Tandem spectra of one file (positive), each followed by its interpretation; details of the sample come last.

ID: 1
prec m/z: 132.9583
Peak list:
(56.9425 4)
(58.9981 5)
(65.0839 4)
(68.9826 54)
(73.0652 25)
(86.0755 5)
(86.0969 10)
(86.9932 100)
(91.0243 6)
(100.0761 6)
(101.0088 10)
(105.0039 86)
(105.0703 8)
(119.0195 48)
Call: No confident match or formula. Eluted at 579 s. CE 35.

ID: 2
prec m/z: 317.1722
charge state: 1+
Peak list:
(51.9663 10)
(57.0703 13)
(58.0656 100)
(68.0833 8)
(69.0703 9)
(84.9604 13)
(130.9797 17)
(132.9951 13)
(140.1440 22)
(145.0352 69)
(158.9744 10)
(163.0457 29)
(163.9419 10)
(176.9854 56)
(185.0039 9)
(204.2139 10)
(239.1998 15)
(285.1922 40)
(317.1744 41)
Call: Ion formula C17H26NaO4+; adduct and structure open. This ion alone may not settle the call. Some main peaks are unassigned, so the spectrum may be mixed. The spectrum may be mixed. Eluted at 580 s. CE 35.

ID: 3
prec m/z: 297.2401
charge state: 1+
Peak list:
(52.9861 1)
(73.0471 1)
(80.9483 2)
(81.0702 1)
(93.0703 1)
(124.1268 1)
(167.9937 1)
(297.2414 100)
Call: Ion formula C16H34NaO3+; adduct and structure open. This ion alone may not settle the call. Eluted at 581 s. CE 35.

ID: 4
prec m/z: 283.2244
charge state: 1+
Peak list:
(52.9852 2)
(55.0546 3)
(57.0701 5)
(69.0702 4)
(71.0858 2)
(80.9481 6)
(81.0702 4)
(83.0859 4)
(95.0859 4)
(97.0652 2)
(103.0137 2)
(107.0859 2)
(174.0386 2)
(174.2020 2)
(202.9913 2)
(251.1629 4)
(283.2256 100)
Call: Ion C15H32NaO3+, likely [M+Na]+ of C15H32O3; structure open. This ion alone may not settle the call. Confidence 0.90. Eluted at 581 s. CE 35.
Assigned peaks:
55.0546: C4H7+
57.0701: C4H9+
69.0702: C5H9+
71.0858: C5H11+
81.0702: C6H9+
83.0859: C6H11+
95.0859: C7H11+
97.0652: C6H9O+
107.0859: C8H11+
283.2256: precursor

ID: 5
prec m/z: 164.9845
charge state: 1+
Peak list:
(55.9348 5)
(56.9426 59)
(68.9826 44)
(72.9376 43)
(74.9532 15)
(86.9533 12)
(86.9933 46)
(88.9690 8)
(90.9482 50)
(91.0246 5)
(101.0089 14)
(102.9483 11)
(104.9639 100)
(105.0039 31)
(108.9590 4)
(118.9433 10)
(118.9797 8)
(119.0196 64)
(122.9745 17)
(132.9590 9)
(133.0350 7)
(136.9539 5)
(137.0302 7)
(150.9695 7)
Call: Likely inorganic or metal-containing ion. Confidence 0.80. Eluted at 581 s. CE 35.

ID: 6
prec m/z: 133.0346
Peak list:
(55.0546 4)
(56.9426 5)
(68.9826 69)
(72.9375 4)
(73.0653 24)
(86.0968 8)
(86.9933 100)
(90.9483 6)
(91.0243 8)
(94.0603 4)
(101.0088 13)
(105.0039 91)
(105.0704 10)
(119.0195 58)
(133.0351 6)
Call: Reads as magnesium adduct ion (MgC3H9O4+). Confidence 0.97. The spectrum may be mixed. Eluted at 582 s. CE 35.

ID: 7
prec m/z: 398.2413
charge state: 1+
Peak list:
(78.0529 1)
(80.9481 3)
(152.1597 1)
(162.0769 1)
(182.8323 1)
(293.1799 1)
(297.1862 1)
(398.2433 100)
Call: Ion formula C21H33N3NaO3+; adduct and structure open. This ion alone may not settle the call. Eluted at 582 s. CE 35.

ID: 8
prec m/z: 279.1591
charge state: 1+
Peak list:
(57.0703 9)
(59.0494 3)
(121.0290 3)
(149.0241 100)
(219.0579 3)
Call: Likely Dibutyl phthalate, CCCCOC(=O)c1ccccc1C(=O)OCCCC or a close isomer (C16H22O4, [M+H]+). Confidence 0.82. Eluted at 583 s. CE 35.
Candidates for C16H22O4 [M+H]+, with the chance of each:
Dibutyl phthalate, CCCCOC(=O)c1ccccc1C(=O)OCCCC, p=0.82
Diisobutyl phthalate, CC(C)COC(=O)c1ccccc1C(=O)OCC(C)C, p=0.06
none of these, p=0.12
Assigned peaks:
57.0703: C4H9+
149.0241: C8H5O3+

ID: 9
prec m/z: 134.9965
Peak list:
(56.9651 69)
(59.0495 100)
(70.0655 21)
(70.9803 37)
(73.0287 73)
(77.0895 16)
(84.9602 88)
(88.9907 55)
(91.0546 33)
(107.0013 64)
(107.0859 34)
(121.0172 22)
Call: Likely metal adduct ion. This scan alone may not settle the call. Confidence 0.83. The spectrum may be mixed. Eluted at 583 s. CE 35.

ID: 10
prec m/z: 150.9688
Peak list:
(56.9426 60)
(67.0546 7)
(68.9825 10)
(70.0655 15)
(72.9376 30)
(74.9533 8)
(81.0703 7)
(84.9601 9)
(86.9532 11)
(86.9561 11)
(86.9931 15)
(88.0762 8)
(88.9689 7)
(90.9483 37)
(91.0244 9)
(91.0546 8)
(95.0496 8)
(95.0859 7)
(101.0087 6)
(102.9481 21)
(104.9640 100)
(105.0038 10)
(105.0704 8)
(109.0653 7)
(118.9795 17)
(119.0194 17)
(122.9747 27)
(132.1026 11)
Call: Likely inorganic or metal-containing ion. Confidence 0.80. Eluted at 583 s. CE 35.

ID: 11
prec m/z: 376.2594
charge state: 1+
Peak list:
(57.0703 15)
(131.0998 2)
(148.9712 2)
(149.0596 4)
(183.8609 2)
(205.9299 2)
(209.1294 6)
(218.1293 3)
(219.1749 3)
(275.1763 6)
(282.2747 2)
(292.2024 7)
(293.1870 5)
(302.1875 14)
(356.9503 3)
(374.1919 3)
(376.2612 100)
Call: Likely CC(C)(C)C(=O)Nc1cc(NC(=O)C(C)(C)C)cc(NC(=O)C(C)(C)C)c1 (C21H33N3O3, [M+H]+). Confidence 0.70. Eluted at 583 s. CE 35.
Candidates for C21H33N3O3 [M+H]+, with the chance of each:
CC(C)(C)C(=O)Nc1cc(NC(=O)C(C)(C)C)cc(NC(=O)C(C)(C)C)c1, p=0.70
none of these, p=0.30
Assigned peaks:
57.0703: C4H9+
149.0596: C9H9O2+
209.1294: C11H17N2O2+
218.1293: C12H16N3O+
219.1749: C15H23O+
275.1763: C16H23N2O2+
292.2024: C16H26N3O2+ (loss of C5H8O)
293.1870: C16H25N2O3+ (loss of C5H9N)
302.1875: C17H24N3O2+ (loss of C4H10O)
376.2612: precursor

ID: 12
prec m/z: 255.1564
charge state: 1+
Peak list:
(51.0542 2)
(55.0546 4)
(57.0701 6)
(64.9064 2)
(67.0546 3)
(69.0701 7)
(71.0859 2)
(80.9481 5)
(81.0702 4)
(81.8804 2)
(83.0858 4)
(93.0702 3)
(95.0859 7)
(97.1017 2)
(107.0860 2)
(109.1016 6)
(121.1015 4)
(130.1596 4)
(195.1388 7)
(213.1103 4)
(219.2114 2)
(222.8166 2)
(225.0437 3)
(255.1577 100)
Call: Ion formula probably C12H24NaO4+. This ion alone may not settle the call. Confidence 0.85. Eluted at 583 s. CE 35.
Assigned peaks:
55.0546: C4H7+
57.0701: C4H9+
67.0546: C5H7+
69.0701: C5H9+
71.0859: C5H11+
81.0702: C6H9+
83.0858: C6H11+
93.0702: C7H9+
95.0859: C7H11+
97.1017: C7H13+
107.0860: C8H11+
109.1016: C8H13+
121.1015: C9H13+
195.1388: C12H19O2+ (loss of H5NaO2)
213.1103: C9H18NaO4+ (loss of C3H6)
255.1577: precursor

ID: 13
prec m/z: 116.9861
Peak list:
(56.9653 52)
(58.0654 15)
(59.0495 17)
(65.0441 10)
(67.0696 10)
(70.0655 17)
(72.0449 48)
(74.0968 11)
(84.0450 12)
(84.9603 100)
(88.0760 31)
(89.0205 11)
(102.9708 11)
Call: Likely inorganic or metal-containing ion. This scan alone may not settle the call. Confidence 0.78. Eluted at 584 s. CE 35.

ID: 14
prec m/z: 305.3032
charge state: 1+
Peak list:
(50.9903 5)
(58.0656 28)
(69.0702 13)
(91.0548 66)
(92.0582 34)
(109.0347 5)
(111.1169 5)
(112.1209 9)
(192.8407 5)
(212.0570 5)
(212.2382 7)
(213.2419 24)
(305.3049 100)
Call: Ion formula C21H38N+; adduct and structure open. What was isolated is the M+1 isotope of that ion. Confidence 0.96. Eluted at 584 s. CE 35.

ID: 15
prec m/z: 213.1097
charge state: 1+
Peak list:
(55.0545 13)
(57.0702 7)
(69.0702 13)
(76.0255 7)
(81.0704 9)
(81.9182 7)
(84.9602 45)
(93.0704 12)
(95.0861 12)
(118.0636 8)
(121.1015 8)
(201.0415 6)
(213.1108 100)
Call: Ion C9H18NaO4+, likely [M+Na]+ of C9H18O4; structure open. This ion alone may not settle the call. Confidence 0.81. Eluted at 585 s. CE 35.
Assigned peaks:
55.0545: C4H7+
57.0702: C4H9+
69.0702: C5H9+
81.0704: C6H9+
93.0704: C7H9+
95.0861: C7H11+
121.1015: C9H13+ (loss of H5NaO4)
213.1108: precursor

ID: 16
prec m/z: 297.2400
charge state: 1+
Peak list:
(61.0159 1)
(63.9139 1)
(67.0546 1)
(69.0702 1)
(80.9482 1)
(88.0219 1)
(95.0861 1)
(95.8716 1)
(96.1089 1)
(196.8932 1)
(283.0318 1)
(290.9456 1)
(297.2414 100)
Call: Ion formula C16H34NaO3+; adduct and structure open. This ion alone may not settle the call. Eluted at 586 s. CE 35.

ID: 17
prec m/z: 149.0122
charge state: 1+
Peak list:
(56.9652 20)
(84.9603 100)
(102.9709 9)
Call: Reads as calcium adduct ion (CaC3H9O4+). Confidence 0.96. Eluted at 587 s. CE 35.

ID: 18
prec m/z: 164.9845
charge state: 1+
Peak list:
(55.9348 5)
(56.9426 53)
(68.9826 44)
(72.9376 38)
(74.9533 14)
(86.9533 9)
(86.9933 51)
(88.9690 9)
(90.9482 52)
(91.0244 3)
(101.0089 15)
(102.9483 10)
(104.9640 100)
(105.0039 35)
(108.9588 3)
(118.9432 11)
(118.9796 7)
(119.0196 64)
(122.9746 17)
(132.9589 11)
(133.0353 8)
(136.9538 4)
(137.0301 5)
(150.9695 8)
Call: Likely inorganic or metal-containing ion. Confidence 0.80. Eluted at 587 s. CE 35.

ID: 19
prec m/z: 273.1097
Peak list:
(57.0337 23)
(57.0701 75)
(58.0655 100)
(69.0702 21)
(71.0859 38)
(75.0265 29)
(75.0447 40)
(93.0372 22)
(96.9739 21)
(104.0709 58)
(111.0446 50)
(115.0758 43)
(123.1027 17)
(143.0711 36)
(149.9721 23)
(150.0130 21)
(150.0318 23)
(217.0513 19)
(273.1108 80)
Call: Ion C14H18NaO4+, likely [M+Na]+ of C14H18O4; structure open. This ion alone may not settle the call. Confidence 0.75. Eluted at 587 s. CE 35.
Assigned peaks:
57.0337: C3H5O+
57.0701: C4H9+
69.0702: C5H9+
71.0859: C5H11+
75.0447: C3H7O2+
111.0446: C6H7O2+
115.0758: C6H11O2+
143.0711: C7H11O3+
150.0318: C8H6O3+•
273.1108: precursor

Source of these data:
Organism or sample type: Vibrio cholerae
Instrument: Thermo Fusion Orbitrap
Run details: genotype: wild type; strain: N16961 background; material: bacterial cells; method: rp pos; sample source: Bacterial origin
Dataset: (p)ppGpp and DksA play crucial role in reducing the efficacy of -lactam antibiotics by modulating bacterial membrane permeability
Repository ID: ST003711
